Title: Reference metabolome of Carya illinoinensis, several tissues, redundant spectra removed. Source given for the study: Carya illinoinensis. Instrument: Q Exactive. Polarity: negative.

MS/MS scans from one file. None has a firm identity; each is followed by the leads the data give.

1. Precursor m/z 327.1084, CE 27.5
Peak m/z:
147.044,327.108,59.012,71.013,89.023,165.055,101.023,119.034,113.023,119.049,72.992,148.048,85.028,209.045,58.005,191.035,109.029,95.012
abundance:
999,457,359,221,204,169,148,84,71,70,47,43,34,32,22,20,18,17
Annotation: Best ion formula, uncertain: C15H19O8-. The call may need more than this one scan.

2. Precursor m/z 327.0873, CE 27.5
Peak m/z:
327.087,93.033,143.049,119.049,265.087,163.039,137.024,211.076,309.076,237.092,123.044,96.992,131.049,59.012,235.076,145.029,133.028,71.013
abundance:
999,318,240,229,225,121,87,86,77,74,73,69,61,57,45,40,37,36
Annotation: Mass differences fit H2O to 309.076. Formula: undetermined. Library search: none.

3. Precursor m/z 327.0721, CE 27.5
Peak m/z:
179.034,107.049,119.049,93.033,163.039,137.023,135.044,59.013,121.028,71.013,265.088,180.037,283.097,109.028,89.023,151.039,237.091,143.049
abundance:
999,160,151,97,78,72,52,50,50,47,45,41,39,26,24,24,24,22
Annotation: Best ion formula, uncertain: C14H15O9-.

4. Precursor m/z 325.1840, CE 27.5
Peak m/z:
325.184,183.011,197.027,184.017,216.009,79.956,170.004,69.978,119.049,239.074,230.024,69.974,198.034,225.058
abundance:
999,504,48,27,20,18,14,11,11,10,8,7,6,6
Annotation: Best ion formula, uncertain: C18H29O3S-. The call may need more than this one scan.

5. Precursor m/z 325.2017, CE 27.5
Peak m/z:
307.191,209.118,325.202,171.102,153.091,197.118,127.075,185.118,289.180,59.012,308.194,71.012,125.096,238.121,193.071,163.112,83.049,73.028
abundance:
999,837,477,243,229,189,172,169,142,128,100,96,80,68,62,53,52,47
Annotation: Best ion formula, uncertain: C18H29O5-. The call may need more than this one scan. Confidence 0.53.
Peak formulas, by exact mass: 325.202 precursor; 307.191 C18H27O4- (H2O lost); 289.180 C18H25O3- (2 H2O lost); 209.118 C12H17O3-; 197.118 C11H17O3-; 185.118 C10H17O3-; 171.102 C9H15O3-

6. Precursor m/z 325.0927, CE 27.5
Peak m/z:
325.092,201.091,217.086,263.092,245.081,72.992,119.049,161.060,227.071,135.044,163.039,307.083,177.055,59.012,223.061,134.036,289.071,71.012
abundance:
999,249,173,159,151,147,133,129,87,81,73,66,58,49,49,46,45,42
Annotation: Mass differences fit H2O to 307.083, 2 H2O to 289.071, C6H10O5 to 163.039. Formula: undetermined. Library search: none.

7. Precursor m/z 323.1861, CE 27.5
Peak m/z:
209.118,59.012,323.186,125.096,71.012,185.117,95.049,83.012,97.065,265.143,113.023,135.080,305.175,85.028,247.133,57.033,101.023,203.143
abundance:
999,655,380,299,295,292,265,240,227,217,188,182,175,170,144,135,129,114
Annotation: C18H27O5-; most likely C18H28O5 as [M-H]-. No structure assigned.

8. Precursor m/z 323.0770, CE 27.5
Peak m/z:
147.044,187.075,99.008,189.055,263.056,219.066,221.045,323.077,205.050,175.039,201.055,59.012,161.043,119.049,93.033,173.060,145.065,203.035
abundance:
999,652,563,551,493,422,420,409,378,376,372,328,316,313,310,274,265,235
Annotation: Mass differences fit C2H4O2 to 263.056, C6H8O6 to 147.044. Formula: undetermined. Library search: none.

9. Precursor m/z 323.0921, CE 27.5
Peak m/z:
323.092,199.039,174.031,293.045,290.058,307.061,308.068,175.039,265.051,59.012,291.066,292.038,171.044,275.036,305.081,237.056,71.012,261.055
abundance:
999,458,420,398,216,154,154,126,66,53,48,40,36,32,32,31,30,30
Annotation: C19H15O5-; most likely C19H16O5 as [M-H]-. No structure assigned.

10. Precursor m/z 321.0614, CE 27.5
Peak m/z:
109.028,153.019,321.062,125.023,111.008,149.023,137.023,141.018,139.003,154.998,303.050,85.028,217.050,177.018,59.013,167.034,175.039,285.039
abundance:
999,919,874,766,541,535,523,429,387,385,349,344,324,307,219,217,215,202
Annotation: The ion is C15H13O8-.

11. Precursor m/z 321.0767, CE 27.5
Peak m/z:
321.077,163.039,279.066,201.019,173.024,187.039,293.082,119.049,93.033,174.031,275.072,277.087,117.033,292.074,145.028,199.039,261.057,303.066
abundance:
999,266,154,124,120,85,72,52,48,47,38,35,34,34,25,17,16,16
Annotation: The ion is C19H13O5-.

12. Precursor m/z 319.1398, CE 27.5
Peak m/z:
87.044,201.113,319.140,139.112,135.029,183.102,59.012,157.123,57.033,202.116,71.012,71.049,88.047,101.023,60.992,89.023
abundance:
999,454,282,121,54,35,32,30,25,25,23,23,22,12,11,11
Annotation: C14H23O8-; most likely C14H24O8 as [M-H]-. No structure assigned.

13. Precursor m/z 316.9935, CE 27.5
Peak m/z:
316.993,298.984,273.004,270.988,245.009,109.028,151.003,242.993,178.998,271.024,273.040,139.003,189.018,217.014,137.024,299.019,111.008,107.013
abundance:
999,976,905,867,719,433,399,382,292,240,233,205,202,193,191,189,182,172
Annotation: Best ion formula, uncertain: C14H5O9-.

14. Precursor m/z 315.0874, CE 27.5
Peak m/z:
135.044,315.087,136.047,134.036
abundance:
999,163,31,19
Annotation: Best ion formula, uncertain: C17H15O6-.

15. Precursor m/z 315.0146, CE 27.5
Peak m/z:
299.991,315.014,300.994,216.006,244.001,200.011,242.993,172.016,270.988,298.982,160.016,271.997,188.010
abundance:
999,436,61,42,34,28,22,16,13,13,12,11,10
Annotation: [M-H]- of C15H8O8; a weak lead is 3-O-methylellagic acid, COc1c(O)cc2c(=O)oc3c(O)c(O)cc4c(=O)oc1c2c34 or something close to it. Confidence 0.51.
Chance of each structure for C15H8O8 [M-H]-: 3-O-methylellagic acid, COc1c(O)cc2c(=O)oc3c(O)c(O)cc4c(=O)oc1c2c34, p=28%; COc1cc2c(=O)oc3c(O)c(O)cc4c(=O)oc(c1O)c2c34, p=11%; COc1c(O)cc2oc(=O)c3cc(O)c(O)c4oc(=O)c1c2c43 (in silico), p=7%; none of these, p=54%

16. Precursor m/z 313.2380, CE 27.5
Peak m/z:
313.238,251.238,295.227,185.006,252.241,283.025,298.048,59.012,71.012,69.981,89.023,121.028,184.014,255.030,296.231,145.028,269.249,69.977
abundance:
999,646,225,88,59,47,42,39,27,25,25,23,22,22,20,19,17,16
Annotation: Mass differences fit H2O to 295.227. Candidate ion formulas, none certain: C18H33O4- 0.93. The first would be C18H34O4 as [M-H]-. Assuming C18H33O4-: fragments: 295.227 C18H31O3-, 251.238 C17H31O-. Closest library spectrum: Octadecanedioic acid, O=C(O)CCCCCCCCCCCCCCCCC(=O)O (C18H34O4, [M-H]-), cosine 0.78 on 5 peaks; too weak to name it.

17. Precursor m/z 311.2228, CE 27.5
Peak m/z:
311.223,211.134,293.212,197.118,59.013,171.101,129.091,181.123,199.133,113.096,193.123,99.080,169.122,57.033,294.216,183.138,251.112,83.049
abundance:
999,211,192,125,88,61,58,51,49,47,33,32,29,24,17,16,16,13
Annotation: Best ion formula, uncertain: C18H31O4-. The call may need more than this one scan. Confidence 0.84.
Peak formulas, by exact mass: 311.223 precursor; 293.212 C18H29O3- (H2O lost); 211.134 C12H19O3-; 197.118 C11H17O3-; 183.138 C11H19O2-; 181.123 C11H17O2-; 113.096 C7H13O-

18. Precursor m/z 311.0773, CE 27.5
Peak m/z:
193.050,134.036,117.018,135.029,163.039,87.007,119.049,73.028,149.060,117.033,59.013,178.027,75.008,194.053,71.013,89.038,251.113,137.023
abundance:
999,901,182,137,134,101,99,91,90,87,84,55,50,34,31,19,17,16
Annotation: Best ion formula, uncertain: C14H15O8-. The call may need more than this one scan.

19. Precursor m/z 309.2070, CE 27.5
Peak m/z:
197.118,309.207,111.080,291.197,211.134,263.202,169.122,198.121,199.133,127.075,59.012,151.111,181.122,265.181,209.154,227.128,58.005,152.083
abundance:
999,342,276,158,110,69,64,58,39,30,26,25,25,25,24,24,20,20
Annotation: Best ion formula, uncertain: C18H29O4-. The call may need more than this one scan. Confidence 0.77.
Peak formulas, by exact mass: 309.207 precursor; 291.197 C18H27O3- (H2O lost); 263.202 C17H27O2- (CH2O2 lost); 211.134 C12H19O3- (C6H10O lost); 197.118 C11H17O3-

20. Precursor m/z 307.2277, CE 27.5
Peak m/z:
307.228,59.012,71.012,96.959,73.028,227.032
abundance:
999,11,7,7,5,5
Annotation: Best ion formula, uncertain: C19H31O3-.

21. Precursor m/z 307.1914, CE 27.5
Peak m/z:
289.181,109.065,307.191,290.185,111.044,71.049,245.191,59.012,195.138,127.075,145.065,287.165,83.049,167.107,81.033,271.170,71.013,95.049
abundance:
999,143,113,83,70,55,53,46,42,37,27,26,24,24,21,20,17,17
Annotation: Best ion formula, uncertain: C18H27O4-. The call may need more than this one scan. Confidence 0.78.
Peak formulas, by exact mass: 307.191 precursor; 289.181 C18H25O3- (H2O lost); 245.191 C17H25O- (CH2O3 lost); 195.138 C12H19O2-

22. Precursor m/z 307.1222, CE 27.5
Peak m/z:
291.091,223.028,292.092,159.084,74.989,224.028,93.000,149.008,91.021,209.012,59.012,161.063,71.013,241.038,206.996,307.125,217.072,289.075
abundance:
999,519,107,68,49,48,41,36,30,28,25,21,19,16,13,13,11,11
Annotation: Candidate ion formulas, none certain: C13H23O6S- 0.20. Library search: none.

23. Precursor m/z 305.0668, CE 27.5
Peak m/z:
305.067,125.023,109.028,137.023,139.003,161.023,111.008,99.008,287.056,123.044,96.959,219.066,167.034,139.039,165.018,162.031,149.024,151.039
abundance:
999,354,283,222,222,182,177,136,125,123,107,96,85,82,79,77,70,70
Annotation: The ion is C15H13O7-.

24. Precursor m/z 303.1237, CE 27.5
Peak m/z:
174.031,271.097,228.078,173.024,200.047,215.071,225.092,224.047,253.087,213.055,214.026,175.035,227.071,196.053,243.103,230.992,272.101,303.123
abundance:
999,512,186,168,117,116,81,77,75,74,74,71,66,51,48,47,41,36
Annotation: C17H19O5-; most likely C17H20O5 as [M-H]-. No structure assigned.

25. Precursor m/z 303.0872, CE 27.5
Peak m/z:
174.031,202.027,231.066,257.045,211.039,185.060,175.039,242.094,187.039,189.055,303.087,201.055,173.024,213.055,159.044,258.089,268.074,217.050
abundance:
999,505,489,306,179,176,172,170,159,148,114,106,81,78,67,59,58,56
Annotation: C16H15O6-; most likely C16H16O6 as [M-H]-. No structure assigned.
